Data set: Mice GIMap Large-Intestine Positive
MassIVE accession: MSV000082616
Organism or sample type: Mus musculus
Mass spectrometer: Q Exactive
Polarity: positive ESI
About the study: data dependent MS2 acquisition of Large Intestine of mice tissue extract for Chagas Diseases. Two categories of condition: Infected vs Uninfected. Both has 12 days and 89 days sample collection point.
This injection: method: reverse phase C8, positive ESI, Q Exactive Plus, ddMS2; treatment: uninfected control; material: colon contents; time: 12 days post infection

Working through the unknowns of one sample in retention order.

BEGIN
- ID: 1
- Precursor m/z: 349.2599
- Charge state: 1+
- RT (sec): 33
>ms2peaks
- 58.0655 [10] C3H8N+
- 60.0447 [5] C2H6NO+
- 70.0653 [12] C4H8N+
- 72.0809 [16] C4H10N+
- 74.0602 [3] C3H8NO+
- 84.0445 [6] C4H6NO+
- 84.0809 [50] C5H10N+
- 86.0965 [12] C5H12N+
- 98.0965 [25] C6H12N+
- 100.0758 [35] C5H10NO+
- 101.0710 [3] C4H9N2O+
- 107.0492 [11] C7H7O+
- 110.0714 [13] C5H8N3+
- 112.1122 [61] C7H14N+
- 113.0709 [9] C5H9N2O+
- 120.0807 [4] C8H10N+
- 129.1387 [38] C7H17N2+
- 130.0649 [4] C9H8N+
- 130.0864 [4] C6H12NO2+
- 136.0759 [4] C8H10NO+
- 147.0442 [31] C9H7O2+
- 155.1180 [40] C8H15N2O+
- 169.1337 [17] C9H17N2O+
- 171.1493 [11] C9H19N2O+
- 204.1022 [28] C12H14NO2+
- 214.1917 [7] C11H24N3O+
- 275.1758 [15] C16H23N2O2+ (C3H10N2 lost)
- 349.2603 [100] C19H33N4O2+ precursor
END
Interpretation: Likely formula C19H32N4O2 ([M+H]+, ion C19H33N4O2+).
Candidates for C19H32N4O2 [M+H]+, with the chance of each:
  8-(4-hydroxyphenyl)-1,5,9,13-tetrazacycloheptadecan-6-one, OC1=NCCCNCCCCNCCCNC(c2ccc(O)cc2)C1 (in silico), p=13%
  8-(3-hydroxyphenyl)-1,5,9,13-tetrazacycloheptadecan-6-one, O=C1CC(c2cccc(O)c2)NCCCNCCCCNCCCN1, p=4%
  not listed, p=83%

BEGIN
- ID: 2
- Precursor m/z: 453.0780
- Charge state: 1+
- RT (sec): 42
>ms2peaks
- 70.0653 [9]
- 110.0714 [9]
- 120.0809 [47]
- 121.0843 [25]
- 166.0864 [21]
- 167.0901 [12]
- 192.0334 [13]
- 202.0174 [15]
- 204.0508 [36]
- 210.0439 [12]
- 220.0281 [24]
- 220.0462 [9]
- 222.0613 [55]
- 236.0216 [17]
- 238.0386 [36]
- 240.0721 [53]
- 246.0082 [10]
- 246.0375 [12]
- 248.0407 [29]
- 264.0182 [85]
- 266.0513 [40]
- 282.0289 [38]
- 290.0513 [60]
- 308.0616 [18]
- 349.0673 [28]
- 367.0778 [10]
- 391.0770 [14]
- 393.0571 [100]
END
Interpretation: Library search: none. No formula scored well. Precursor loses C2H4O2 to 393.0571, C3H2O3 to 367.0778. Low-mass fragments fit 120.0809 C8H10N+, 110.0714 C5H8N3+, 70.0653 C4H8N+. Possible markers: 120.0809 (phenylalanine immonium).

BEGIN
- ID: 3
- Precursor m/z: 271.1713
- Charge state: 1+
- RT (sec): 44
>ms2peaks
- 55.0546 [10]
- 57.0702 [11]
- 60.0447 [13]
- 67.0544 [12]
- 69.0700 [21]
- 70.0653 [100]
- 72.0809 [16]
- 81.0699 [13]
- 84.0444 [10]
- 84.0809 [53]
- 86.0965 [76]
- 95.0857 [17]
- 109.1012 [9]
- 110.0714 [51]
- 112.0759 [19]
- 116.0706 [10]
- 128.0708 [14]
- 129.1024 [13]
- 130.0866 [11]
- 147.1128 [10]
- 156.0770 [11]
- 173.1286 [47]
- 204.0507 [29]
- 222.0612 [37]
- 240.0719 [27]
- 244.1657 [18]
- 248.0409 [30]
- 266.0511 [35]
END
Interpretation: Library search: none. No formula scored well. Low-mass fragments fit 110.0714 C5H8N3+, 109.1012 C8H13+, 95.0857 C7H11+, 81.0699 C6H9+, 70.0653 C4H8N+, 69.0700 C5H9+, 67.0544 C5H7+, 60.0447 C2H6NO+, 57.0702 C4H9+, 55.0546 C4H7+. Possible markers: 110.0714 (histidine immonium), 70.0653 (proline immonium).

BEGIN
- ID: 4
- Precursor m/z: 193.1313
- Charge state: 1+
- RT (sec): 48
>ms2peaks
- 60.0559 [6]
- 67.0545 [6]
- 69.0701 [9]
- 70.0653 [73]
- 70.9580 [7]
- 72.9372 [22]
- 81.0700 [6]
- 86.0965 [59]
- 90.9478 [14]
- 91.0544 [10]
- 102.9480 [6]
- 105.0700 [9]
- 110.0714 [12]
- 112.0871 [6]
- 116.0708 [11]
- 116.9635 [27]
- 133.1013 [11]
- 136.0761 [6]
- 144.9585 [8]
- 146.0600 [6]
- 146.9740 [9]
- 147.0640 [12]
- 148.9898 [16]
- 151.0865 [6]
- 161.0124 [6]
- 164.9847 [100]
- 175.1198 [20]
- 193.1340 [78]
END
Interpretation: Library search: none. No formula scored well. Precursor loses H2O to 175.1198. Low-mass fragments fit 116.0708 C5H10NO2+, 86.0965 C5H12N+, 81.0700 C6H9+, 70.0653 C4H8N+, 69.0701 C5H9+, 67.0545 C5H7+. Possible markers: 86.0965 (leucine or isoleucine immonium), 70.0653 (proline immonium).

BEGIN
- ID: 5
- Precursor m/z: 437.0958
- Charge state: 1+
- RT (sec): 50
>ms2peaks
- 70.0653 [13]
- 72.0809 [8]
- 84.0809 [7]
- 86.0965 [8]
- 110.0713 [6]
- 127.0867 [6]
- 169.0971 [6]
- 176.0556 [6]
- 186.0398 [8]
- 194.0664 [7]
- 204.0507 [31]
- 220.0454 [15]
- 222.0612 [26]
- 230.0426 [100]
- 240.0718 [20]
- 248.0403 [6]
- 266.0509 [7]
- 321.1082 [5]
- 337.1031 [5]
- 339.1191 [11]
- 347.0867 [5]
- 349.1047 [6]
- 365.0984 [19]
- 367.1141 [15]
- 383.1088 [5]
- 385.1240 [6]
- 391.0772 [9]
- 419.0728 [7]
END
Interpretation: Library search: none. Tentative formulas, best first: C17H22KN2O9+, score 0.19. Precursor loses H3PO4 to 339.1191. Low-mass fragments fit 169.0971 C8H13N2O2+, 127.0867 C6H11N2O+, 110.0713 C5H8N3+, 86.0965 C5H12N+, 84.0809 C5H10N+, 72.0809 C4H10N+, 70.0653 C4H8N+.

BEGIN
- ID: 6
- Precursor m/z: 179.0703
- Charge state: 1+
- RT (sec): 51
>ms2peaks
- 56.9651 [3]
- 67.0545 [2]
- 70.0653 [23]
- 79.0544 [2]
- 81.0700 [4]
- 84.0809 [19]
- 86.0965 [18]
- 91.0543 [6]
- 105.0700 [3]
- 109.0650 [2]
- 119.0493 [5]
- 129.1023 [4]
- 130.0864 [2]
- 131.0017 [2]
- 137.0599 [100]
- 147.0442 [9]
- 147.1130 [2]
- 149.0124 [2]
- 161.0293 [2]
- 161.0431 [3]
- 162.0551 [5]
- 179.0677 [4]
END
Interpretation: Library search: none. No formula scored well. Precursor loses C2H2O to 137.0599. Low-mass fragments fit 137.0599 C8H9O2+, 91.0543 C7H7+, 70.0653 C4H8N+. Possible markers: 70.0653 (proline immonium).

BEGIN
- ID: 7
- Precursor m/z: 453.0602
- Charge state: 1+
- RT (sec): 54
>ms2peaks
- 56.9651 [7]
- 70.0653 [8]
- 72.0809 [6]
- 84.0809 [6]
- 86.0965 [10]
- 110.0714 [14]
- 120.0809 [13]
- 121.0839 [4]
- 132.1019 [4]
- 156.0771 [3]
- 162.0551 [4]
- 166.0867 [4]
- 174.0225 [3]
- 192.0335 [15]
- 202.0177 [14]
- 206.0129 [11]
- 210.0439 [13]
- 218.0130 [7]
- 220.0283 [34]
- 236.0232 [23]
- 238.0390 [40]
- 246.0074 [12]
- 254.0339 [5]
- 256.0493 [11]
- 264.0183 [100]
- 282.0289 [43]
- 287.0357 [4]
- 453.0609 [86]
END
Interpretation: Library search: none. No formula scored well. Low-mass fragments fit 120.0809 C8H10N+, 110.0714 C5H8N3+, 86.0965 C5H12N+, 84.0809 C5H10N+, 72.0809 C4H10N+, 70.0653 C4H8N+.

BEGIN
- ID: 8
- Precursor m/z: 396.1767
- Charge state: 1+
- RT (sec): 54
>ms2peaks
- 56.0500 [2]
- 70.0654 [4]
- 72.0809 [7] C4H10N+
- 74.0602 [5] C3H8NO+
- 84.0445 [4]
- 84.0809 [9] C5H10N+
- 86.0965 [100] C5H12N+
- 110.0714 [7] C5H8N3+
- 120.0809 [7] C8H10N+
- 129.1026 [2]
- 130.0863 [2]
- 132.1021 [57] C6H14NO2+
- 136.0760 [4]
- 140.0708 [2]
- 143.1181 [47] C7H15N2O+
- 162.0551 [10] C9H8NO2+
- 171.1130 [5] C8H15N2O2+
- 189.1236 [83] C8H17N2O3+
- 208.0607 [4] C10H10NO4+
- 231.0970 [2]
- 312.1635 [10]
- 342.1747 [2]
- 360.1852 [3]
- 378.1982 [2]
END
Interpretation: Ion formula probably C18H26N3O7+.

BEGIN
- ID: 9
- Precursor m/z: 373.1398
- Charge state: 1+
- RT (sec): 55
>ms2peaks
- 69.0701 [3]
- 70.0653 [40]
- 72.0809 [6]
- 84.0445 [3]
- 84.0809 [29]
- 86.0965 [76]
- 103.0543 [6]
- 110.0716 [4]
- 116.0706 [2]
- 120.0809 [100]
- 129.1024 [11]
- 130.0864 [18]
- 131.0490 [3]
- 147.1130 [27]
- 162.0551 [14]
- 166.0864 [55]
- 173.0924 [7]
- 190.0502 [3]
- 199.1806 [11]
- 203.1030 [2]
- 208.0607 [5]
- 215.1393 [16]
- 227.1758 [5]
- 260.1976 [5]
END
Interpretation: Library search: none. Tentative formulas, best first: C19H21N2O6+, score 0.70. If right, neutral C19H20N2O6, [M+H]+. If C19H21N2O6+: main product ions: 208.0607 C10H10NO4+, 173.0924 C7H13N2O3+, 166.0864 C9H12NO2+, 162.0551 C9H8NO2+, 130.0864 C6H12NO2+, 129.1024 C6H13N2O+, 120.0809 C8H10N+, 103.0543 C8H7+, 86.0965 C5H12N+, 84.0809 C5H10N+, 72.0809 C4H10N+, 70.0653 C4H8N+.

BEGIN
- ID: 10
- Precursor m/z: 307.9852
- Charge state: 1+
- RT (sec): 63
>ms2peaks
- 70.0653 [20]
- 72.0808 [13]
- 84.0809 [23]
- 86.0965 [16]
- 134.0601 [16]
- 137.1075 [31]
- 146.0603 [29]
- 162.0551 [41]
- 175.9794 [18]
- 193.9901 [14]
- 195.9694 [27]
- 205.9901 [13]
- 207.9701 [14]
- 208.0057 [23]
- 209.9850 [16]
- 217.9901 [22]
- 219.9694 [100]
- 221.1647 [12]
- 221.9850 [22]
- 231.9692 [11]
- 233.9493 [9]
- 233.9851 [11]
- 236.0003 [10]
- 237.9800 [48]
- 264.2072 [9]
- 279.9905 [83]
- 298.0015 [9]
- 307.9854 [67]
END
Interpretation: Likely iron adduct ion: FeC11H10NO6+.

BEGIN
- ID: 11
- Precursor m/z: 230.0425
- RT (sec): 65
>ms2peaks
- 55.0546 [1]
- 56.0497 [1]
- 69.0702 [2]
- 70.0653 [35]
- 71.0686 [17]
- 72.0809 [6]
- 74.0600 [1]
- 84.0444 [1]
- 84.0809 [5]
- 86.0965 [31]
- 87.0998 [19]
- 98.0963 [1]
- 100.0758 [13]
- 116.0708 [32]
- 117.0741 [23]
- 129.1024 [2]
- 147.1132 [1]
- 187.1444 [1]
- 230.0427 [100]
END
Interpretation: Ion formula probably C10H9NNaO4+. This ion alone may not settle the call.

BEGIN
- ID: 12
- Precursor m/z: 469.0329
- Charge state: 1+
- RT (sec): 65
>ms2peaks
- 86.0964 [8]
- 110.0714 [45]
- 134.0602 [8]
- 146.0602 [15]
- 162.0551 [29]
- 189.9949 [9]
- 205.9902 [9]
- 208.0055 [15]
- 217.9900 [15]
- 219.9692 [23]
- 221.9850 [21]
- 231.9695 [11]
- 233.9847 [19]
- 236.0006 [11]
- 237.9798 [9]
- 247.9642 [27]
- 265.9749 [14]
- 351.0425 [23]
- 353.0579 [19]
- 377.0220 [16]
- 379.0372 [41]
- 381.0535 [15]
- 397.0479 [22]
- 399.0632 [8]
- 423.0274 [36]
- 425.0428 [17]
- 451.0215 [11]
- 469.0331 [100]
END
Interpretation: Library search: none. No formula scored well. Precursor loses H2O to 451.0215, CO2 to 425.0428, CH2O2 to 423.0274. Low-mass fragments fit 110.0714 C5H8N3+, 86.0964 C5H12N+. Possible markers: 110.0714 (histidine immonium), 86.0964 (leucine or isoleucine immonium).

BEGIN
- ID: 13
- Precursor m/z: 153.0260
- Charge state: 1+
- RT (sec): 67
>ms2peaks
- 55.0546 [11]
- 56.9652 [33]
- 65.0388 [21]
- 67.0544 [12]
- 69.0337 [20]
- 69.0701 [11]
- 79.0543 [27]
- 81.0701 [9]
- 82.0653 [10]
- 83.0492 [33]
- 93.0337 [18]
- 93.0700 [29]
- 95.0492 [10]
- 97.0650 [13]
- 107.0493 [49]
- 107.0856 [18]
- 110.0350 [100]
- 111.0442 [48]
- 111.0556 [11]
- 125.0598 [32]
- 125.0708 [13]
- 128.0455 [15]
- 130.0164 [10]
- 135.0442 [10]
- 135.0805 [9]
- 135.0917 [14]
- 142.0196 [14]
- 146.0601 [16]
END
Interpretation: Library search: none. No formula scored well. Low-mass fragments fit 107.0493 C7H7O+, 93.0337 C6H5O+, 79.0543 C6H7+.

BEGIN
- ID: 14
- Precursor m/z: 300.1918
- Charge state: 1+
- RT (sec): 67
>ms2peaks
- 69.0701 [2]
- 70.0653 [100] C4H8N+
- 72.0809 [5] C4H10N+
- 84.0446 [3]
- 84.0809 [7] C5H10N+
- 86.0965 [22] C5H12N+
- 95.0604 [2]
- 110.0715 [5] C5H8N3+
- 113.0713 [3]
- 116.0706 [6] C5H10NO2+
- 121.0649 [29] C8H9O+
- 124.0393 [3]
- 126.0911 [2]
- 132.1021 [3]
- 141.0656 [2]
- 141.1023 [15] C7H13N2O+
- 150.0912 [3]
- 154.0865 [3]
- 162.0550 [5] C9H8NO2+
- 169.0973 [16] C8H13N2O2+
- 183.1495 [3]
- 187.1079 [11] C8H15N2O3+
- 203.1392 [2]
- 229.1549 [11] C11H21N2O3+ (C3H5NO lost)
- 240.0773 [3]
- 254.1501 [2]
- 282.1338 [18]
- 300.1933 [19] C14H26N3O4+ precursor
END
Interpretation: [M+H]+ of C14H25N3O4; a weak lead is Ala-Pro-Ile, CCC(C)C(NC(=O)C1CCCN1C(=O)C(C)N)C(=O)O or something close to it.

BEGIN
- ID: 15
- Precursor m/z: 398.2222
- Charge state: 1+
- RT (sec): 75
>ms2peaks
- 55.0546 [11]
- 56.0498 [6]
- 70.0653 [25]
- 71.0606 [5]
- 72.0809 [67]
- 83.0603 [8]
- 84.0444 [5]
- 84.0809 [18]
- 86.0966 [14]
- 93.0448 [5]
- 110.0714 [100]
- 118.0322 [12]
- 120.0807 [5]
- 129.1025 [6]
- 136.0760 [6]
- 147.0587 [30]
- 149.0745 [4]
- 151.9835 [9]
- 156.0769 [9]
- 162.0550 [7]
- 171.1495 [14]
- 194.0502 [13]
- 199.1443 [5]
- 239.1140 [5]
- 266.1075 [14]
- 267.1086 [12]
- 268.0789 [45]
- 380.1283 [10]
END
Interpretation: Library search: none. Tentative formulas, best first: C18H32N5O3S+, score 0.23. Low-mass fragments fit 171.1495 C9H19N2O+, 156.0769 C6H10N3O2+, 136.0760 C8H10NO+, 129.1025 C6H13N2O+, 110.0714 C5H8N3+, 93.0448 C5H5N2+, 86.0966 C5H12N+, 84.0809 C5H10N+, 83.0603 C4H7N2+, 72.0809 C4H10N+, 70.0653 C4H8N+, 56.0498 C3H6N+, 55.0546 C4H7+. Possible markers: 110.0714 (histidine immonium), 84.0809 (lysine or pipecolate immonium), 70.0653 (proline immonium).

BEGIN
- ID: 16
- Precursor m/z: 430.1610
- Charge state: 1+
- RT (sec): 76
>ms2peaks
- 60.0446 [3]
- 70.0653 [59] C4H8N+
- 71.0686 [4]
- 72.0809 [31] C4H10N+
- 84.0445 [4]
- 84.0809 [21] C5H10N+
- 86.0965 [40] C5H12N+
- 110.0712 [4]
- 116.0708 [3]
- 120.0809 [100] C8H10N+
- 127.0869 [4] C6H11N2O+
- 129.1024 [13] C6H13N2O+
- 130.0863 [9] C6H12NO2+
- 143.1181 [8] C7H15N2O+
- 147.0766 [3]
- 147.1129 [10] C6H15N2O2+
- 157.1337 [6] C8H17N2O+
- 162.0549 [6] C9H8NO2+
- 166.0865 [47] C9H12NO2+
- 171.1133 [3]
- 177.1026 [21] C10H13N2O+
- 205.0976 [3]
- 215.1390 [6]
- 216.1433 [4]
- 223.1081 [58] C11H15N2O3+
- 229.1551 [15]
- 260.1961 [4]
- 280.1173 [4]
END
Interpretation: Ion formula probably C21H24N3O7+. This ion alone may not settle the call.

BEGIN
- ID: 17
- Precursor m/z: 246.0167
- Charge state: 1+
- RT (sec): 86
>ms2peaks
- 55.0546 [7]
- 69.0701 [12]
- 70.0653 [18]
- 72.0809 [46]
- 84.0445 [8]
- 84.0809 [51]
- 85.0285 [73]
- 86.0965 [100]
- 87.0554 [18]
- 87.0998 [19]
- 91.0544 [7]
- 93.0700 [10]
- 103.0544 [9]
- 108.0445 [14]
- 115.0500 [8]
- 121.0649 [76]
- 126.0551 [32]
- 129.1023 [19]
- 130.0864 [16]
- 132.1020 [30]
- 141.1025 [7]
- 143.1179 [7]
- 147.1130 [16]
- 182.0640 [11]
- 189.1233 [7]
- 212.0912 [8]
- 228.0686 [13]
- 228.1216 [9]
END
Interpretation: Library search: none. No formula scored well. Low-mass fragments fit 126.0551 C6H8NO2+, 115.0500 C4H7N2O2+, 108.0445 C6H6NO+, 93.0700 C7H9+, 91.0544 C7H7+, 87.0554 C3H7N2O+, 85.0285 C4H5O2+, 84.0445 C4H6NO+, 70.0653 C4H8N+, 55.0546 C4H7+. Possible markers: 70.0653 (proline immonium).

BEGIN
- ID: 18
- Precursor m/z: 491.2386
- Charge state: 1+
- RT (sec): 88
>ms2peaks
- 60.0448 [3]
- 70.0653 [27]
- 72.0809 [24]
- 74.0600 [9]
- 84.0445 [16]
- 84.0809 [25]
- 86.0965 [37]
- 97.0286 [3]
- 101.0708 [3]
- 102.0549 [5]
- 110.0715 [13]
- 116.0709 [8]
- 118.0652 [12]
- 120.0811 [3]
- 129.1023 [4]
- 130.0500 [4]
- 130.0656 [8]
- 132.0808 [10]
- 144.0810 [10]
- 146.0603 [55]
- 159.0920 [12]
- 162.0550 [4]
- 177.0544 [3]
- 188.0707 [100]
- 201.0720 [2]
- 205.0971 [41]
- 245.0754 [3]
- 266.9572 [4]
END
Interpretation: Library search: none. Tentative formulas, best first: C25H35N2O8+, score 0.60. If C25H35N2O8+: fragment formulas: 205.0971 C11H13N2O2+, 188.0707 C11H10NO2+, 159.0920 C10H11N2+, 146.0603 C9H8NO+, 144.0810 C10H10N+, 132.0808 C9H10N+, 130.0656 C9H8N+, 118.0652 C8H8N+, 116.0709 C5H10NO2+, 102.0549 C4H8NO2+, 86.0965 C5H12N+, 84.0809 C5H10N+, 84.0445 C4H6NO+, 74.0600 C3H8NO+, 72.0809 C4H10N+, 70.0653 C4H8N+.

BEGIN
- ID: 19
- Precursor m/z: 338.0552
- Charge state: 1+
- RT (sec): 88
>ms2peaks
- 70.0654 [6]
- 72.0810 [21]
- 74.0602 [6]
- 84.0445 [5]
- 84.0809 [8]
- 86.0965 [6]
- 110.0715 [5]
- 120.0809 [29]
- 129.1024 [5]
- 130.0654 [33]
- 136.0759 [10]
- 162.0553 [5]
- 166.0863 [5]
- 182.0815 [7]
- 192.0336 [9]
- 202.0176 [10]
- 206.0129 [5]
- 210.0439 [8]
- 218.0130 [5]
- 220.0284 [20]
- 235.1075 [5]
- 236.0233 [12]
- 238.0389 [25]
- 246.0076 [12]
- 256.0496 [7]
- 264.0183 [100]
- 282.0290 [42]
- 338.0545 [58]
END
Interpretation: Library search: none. Tentative formulas, best first: C12H12N5O5S+, score 0.37. Low-mass fragments fit 136.0759 C8H10NO+, 130.0654 C9H8N+, 129.1024 C6H13N2O+, 120.0809 C8H10N+, 110.0715 C5H8N3+, 86.0965 C5H12N+, 84.0809 C5H10N+, 84.0445 C4H6NO+, 74.0602 C3H8NO+, 72.0810 C4H10N+, 70.0654 C4H8N+. Possible markers: 130.0654 (indole methylene), 120.0809 (phenylalanine immonium).
